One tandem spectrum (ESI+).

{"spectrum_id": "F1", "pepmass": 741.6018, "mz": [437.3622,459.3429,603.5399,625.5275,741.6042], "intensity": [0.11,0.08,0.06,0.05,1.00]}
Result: Tentative composition C45H82NaO6+. Observed at 11.1 min.
Fragment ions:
- m/z 741.6042 C45H82NaO6+ precursor
- m/z 459.3429 C27H48NaO4+

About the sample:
Source given for the study: food metagenome
Acquired on: maXis
Preparation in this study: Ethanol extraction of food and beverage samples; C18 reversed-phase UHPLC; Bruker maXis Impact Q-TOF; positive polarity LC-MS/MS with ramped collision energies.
Extract: ethanol
Material: food and beverage
Method: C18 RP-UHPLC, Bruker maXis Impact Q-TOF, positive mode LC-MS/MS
Dataset: Global Foodomics dataset 3500
